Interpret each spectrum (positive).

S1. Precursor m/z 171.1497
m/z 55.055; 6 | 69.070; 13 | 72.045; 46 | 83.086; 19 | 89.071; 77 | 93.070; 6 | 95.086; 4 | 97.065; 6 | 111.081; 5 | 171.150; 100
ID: Tentatively 3-Cyclohexyl-1,1-dimethylurea, CN(C)C(=O)NC1CCCCC1 (C9H18N2O, [M+H]+). RT = 14.5 min.
Candidates for C9H18N2O [M+H]+, with the chance of each: 3-Cyclohexyl-1,1-dimethylurea, CN(C)C(=O)NC1CCCCC1 (60%); other (40%)
Assigned peaks: m/z 55.055 C4H7+ (loss of C5H12N2O); m/z 69.070 C5H9+ (loss of C4H10N2O); m/z 72.045 C3H6NO+ (loss of C6H13N); m/z 83.086 C6H11+ (loss of C3H8N2O); m/z 89.071 C3H9N2O+ (loss of C6H10); m/z 93.070 C7H9+ (loss of C2H10N2O); m/z 95.086 C7H11+ (loss of C2H8N2O); m/z 97.065 C6H9O+ (loss of C3H10N2); m/z 111.081 C7H11O+ (loss of C2H8N2); m/z 171.150 C9H19N2O+ precursor

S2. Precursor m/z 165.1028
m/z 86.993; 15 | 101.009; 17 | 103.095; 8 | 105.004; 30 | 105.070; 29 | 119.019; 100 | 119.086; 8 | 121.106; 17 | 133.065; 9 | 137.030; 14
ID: Ion formula probably C9H13N2O+. The call may need more than this one scan. RT = 14.5 min

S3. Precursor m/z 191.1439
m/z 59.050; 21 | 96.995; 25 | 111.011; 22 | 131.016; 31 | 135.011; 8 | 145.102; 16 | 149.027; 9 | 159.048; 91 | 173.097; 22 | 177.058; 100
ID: Ion formula probably C13H19O+. Much of the strong signal is not assigned to this ion. RT = 14.5 min

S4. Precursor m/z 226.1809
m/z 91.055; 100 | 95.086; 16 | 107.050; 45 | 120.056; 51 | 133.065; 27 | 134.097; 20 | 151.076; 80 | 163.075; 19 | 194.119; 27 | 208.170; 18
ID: Likely formula C13H23NO2 ([M+H]+, ion C13H24NO2+). RT = 14.5 min

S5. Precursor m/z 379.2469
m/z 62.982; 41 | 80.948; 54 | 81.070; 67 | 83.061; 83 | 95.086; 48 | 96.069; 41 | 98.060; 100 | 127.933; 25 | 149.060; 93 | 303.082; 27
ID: Low-mass fragments fit 98.060 C5H8NO+, 95.086 C7H11+, 83.061 C4H7N2+, 81.070 C6H9+. Formula: undetermined. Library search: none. RT = 14.5 min

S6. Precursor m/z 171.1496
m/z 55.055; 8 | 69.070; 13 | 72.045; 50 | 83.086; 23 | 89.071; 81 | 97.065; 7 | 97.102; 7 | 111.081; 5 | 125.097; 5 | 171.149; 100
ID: Tentatively 3-Cyclohexyl-1,1-dimethylurea, CN(C)C(=O)NC1CCCCC1 (C9H18N2O, [M+H]+). RT = 14.5 min.
Candidates for C9H18N2O [M+H]+, with the chance of each: 3-Cyclohexyl-1,1-dimethylurea, CN(C)C(=O)NC1CCCCC1 (60%); other (40%)
Assigned peaks: m/z 55.055 C4H7+ (loss of C5H12N2O); m/z 69.070 C5H9+ (loss of C4H10N2O); m/z 72.045 C3H6NO+ (loss of C6H13N); m/z 83.086 C6H11+ (loss of C3H8N2O); m/z 89.071 C3H9N2O+ (loss of C6H10); m/z 97.065 C6H9O+ (loss of C3H10N2); m/z 97.102 C7H13+ (loss of C2H6N2O); m/z 111.081 C7H11O+ (loss of C2H8N2); m/z 125.097 C8H13O+ (loss of CH6N2); m/z 171.149 C9H19N2O+ precursor

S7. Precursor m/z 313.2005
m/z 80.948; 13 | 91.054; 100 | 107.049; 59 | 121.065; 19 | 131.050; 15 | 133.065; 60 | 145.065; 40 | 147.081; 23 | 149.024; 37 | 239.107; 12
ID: Low-mass fragments fit 121.065 C8H9O+, 107.049 C7H7O+, 91.054 C7H7+. Possible markers: 91.054 (benzyl or tropylium). Formula: undetermined. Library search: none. RT = 14.5 min

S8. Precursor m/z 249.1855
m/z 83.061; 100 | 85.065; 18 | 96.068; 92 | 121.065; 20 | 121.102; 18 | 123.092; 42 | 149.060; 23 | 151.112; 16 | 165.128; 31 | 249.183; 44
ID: Likely formula C16H24O2 ([M+H]+, ion C16H25O2+). RT = 14.5 min

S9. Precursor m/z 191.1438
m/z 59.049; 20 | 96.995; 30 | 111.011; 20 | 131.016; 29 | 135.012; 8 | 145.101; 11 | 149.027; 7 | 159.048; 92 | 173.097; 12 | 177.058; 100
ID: Ion formula probably C13H19O+. Much of the strong signal is not assigned to this ion. RT = 14.6 min

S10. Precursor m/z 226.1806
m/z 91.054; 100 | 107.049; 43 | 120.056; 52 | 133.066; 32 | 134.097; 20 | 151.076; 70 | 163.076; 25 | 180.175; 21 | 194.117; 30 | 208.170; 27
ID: Likely formula C13H23NO2 ([M+H]+, ion C13H24NO2+). RT = 14.6 min.
Assigned peaks: m/z 91.054 C7H7+ (loss of C6H17NO2); m/z 107.049 C7H7O+ (loss of C6H17NO); m/z 180.175 C12H22N+ (loss of CH2O2); m/z 208.170 C13H22NO+ (loss of H2O)

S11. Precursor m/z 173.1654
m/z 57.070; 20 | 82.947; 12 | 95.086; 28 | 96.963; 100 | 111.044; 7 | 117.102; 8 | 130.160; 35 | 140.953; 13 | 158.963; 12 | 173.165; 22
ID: Likely formula C9H20N2O ([M+H]+, ion C9H21N2O+). RT = 14.6 min

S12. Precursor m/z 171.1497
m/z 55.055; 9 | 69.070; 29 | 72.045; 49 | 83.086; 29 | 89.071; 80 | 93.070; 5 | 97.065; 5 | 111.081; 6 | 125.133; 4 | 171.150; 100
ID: Tentatively 3-Cyclohexyl-1,1-dimethylurea, CN(C)C(=O)NC1CCCCC1 (C9H18N2O, [M+H]+). RT = 14.6 min.
Candidates for C9H18N2O [M+H]+, with the chance of each: 3-Cyclohexyl-1,1-dimethylurea, CN(C)C(=O)NC1CCCCC1 (60%); other (40%)
Assigned peaks: m/z 55.055 C4H7+ (loss of C5H12N2O); m/z 69.070 C5H9+ (loss of C4H10N2O); m/z 72.045 C3H6NO+ (loss of C6H13N); m/z 83.086 C6H11+ (loss of C3H8N2O); m/z 89.071 C3H9N2O+ (loss of C6H10); m/z 93.070 C7H9+ (loss of C2H10N2O); m/z 97.065 C6H9O+ (loss of C3H10N2); m/z 111.081 C7H11O+ (loss of C2H8N2); m/z 171.150 C9H19N2O+ precursor

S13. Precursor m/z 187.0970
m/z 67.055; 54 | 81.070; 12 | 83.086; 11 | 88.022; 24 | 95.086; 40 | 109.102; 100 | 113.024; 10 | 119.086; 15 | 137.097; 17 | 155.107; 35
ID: Likely formula C9H14O4 ([M+H]+, ion C9H15O4+). RT = 14.6 min.
Assigned peaks: m/z 67.055 C5H7+ (loss of C4H8O4); m/z 81.070 C6H9+ (loss of C3H6O4); m/z 83.086 C6H11+ (loss of C3H4O4); m/z 95.086 C7H11+ (loss of C2H4O4); m/z 109.102 C8H13+ (loss of CH2O4); m/z 113.024 C5H5O3+ (loss of C4H10O)

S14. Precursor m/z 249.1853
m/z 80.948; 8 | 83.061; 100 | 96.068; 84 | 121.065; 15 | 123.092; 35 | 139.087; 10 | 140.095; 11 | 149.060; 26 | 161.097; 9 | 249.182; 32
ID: Composition C16H25O2+; not identified further. This scan alone may not settle the call. RT = 14.6 min

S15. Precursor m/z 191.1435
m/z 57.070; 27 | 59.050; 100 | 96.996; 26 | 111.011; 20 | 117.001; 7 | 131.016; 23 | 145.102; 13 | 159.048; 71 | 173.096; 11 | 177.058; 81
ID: Ion formula probably C13H19O+. Much of the strong signal is not assigned to this ion. RT = 14.6 min

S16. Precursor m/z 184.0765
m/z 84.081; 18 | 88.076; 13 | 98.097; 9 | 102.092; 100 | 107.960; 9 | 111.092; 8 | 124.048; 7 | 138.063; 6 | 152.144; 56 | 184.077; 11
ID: Low-mass fragments fit 111.092 C6H11N2+, 88.076 C4H10NO+. Formula: undetermined. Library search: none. RT = 14.6 min

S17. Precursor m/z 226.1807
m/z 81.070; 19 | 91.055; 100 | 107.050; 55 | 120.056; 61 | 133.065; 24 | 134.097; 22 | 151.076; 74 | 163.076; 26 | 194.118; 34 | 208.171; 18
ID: Likely formula C13H23NO2 ([M+H]+, ion C13H24NO2+). RT = 14.6 min.
Assigned peaks: m/z 81.070 C6H9+ (loss of C7H15NO2); m/z 91.055 C7H7+ (loss of C6H17NO2); m/z 107.050 C7H7O+ (loss of C6H17NO); m/z 208.171 C13H22NO+ (loss of H2O)

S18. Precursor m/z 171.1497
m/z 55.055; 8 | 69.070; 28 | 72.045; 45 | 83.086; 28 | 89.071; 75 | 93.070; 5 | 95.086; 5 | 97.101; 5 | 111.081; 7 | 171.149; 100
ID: Tentatively 3-Cyclohexyl-1,1-dimethylurea, CN(C)C(=O)NC1CCCCC1 (C9H18N2O, [M+H]+). RT = 14.7 min.
Candidates for C9H18N2O [M+H]+, with the chance of each: 3-Cyclohexyl-1,1-dimethylurea, CN(C)C(=O)NC1CCCCC1 (60%); other (40%)
Assigned peaks: m/z 55.055 C4H7+ (loss of C5H12N2O); m/z 69.070 C5H9+ (loss of C4H10N2O); m/z 72.045 C3H6NO+ (loss of C6H13N); m/z 83.086 C6H11+ (loss of C3H8N2O); m/z 89.071 C3H9N2O+ (loss of C6H10); m/z 93.070 C7H9+ (loss of C2H10N2O); m/z 95.086 C7H11+ (loss of C2H8N2O); m/z 97.101 C7H13+ (loss of C2H6N2O); m/z 111.081 C7H11O+ (loss of C2H8N2); m/z 171.149 C9H19N2O+ precursor

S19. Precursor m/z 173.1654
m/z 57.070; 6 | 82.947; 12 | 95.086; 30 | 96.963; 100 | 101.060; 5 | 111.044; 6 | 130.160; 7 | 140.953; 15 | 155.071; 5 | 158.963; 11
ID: Likely formula C9H20N2O ([M+H]+, ion C9H21N2O+). RT = 14.7 min

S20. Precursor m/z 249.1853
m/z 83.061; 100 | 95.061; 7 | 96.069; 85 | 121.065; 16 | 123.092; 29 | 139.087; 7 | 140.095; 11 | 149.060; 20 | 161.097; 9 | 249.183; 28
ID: Composition C16H25O2+; not identified further. This scan alone may not settle the call. RT = 14.7 min

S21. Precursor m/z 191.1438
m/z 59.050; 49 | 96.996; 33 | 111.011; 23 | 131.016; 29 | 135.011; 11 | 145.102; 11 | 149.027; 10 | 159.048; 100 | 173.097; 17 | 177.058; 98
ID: Ion formula probably C13H19O+. Much of the strong signal is not assigned to this ion. RT = 14.7 min

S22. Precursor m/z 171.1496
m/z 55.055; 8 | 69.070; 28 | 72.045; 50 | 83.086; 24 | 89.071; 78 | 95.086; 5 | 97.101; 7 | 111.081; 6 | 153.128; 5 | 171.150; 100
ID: Tentatively 3-Cyclohexyl-1,1-dimethylurea, CN(C)C(=O)NC1CCCCC1 (C9H18N2O, [M+H]+). RT = 14.7 min.
Candidates for C9H18N2O [M+H]+, with the chance of each: 3-Cyclohexyl-1,1-dimethylurea, CN(C)C(=O)NC1CCCCC1 (60%); other (40%)
Assigned peaks: m/z 55.055 C4H7+ (loss of C5H12N2O); m/z 69.070 C5H9+ (loss of C4H10N2O); m/z 72.045 C3H6NO+ (loss of C6H13N); m/z 83.086 C6H11+ (loss of C3H8N2O); m/z 89.071 C3H9N2O+ (loss of C6H10); m/z 95.086 C7H11+ (loss of C2H8N2O); m/z 97.101 C7H13+ (loss of C2H6N2O); m/z 111.081 C7H11O+ (loss of C2H8N2); m/z 171.150 C9H19N2O+ precursor

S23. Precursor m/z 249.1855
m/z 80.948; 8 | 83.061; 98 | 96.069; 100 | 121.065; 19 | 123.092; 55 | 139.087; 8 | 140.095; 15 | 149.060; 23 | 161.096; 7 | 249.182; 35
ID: Composition C16H25O2+; not identified further. This scan alone may not settle the call. RT = 14.7 min

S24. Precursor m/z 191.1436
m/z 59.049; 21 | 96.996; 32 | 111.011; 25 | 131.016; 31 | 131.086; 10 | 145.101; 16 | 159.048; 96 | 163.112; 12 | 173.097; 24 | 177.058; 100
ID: Ion formula probably C13H19O+. Much of the strong signal is not assigned to this ion. RT = 14.7 min

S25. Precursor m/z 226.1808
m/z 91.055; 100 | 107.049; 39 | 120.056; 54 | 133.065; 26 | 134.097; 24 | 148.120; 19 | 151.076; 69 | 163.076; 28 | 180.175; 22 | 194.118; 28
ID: Likely formula C13H23NO2 ([M+H]+, ion C13H24NO2+). RT = 14.8 min

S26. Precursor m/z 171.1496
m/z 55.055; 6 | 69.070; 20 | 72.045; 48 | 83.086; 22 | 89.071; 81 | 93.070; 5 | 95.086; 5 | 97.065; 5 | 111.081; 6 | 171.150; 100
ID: Tentatively 3-Cyclohexyl-1,1-dimethylurea, CN(C)C(=O)NC1CCCCC1 (C9H18N2O, [M+H]+). RT = 14.8 min.
Candidates for C9H18N2O [M+H]+, with the chance of each: 3-Cyclohexyl-1,1-dimethylurea, CN(C)C(=O)NC1CCCCC1 (60%); other (40%)
Assigned peaks: m/z 55.055 C4H7+ (loss of C5H12N2O); m/z 69.070 C5H9+ (loss of C4H10N2O); m/z 72.045 C3H6NO+ (loss of C6H13N); m/z 83.086 C6H11+ (loss of C3H8N2O); m/z 89.071 C3H9N2O+ (loss of C6H10); m/z 93.070 C7H9+ (loss of C2H10N2O); m/z 95.086 C7H11+ (loss of C2H8N2O); m/z 97.065 C6H9O+ (loss of C3H10N2); m/z 111.081 C7H11O+ (loss of C2H8N2); m/z 171.150 C9H19N2O+ precursor

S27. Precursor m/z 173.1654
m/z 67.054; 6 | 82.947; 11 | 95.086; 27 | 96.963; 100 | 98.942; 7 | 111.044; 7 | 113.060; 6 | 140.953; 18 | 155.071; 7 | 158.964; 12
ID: Likely formula C9H20N2O ([M+H]+, ion C9H21N2O+). RT = 14.8 min

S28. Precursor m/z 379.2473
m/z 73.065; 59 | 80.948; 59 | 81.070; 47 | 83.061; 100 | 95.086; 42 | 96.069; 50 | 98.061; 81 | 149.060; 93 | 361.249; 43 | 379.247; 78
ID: Low-mass fragments fit 98.061 C5H8NO+, 95.086 C7H11+, 83.061 C4H7N2+, 81.070 C6H9+, 73.065 C4H9O+. Formula: undetermined. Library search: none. RT = 14.8 min

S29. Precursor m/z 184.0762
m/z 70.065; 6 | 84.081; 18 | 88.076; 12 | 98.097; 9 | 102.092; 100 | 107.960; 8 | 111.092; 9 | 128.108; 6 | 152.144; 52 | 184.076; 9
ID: Low-mass fragments fit 111.092 C6H11N2+, 88.076 C4H10NO+. Formula: undetermined. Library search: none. RT = 14.8 min

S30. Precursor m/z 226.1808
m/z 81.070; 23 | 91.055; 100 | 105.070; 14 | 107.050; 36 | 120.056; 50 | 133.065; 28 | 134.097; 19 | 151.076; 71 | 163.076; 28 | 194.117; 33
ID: Likely formula C13H23NO2 ([M+H]+, ion C13H24NO2+). RT = 14.8 min

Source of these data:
Mass spectrometer: Q Exactive
Preparation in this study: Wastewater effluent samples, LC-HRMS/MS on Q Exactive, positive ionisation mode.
Sample: material: wastewater effluent; method: positive mode LC-MS/MS Q Exactive
Title: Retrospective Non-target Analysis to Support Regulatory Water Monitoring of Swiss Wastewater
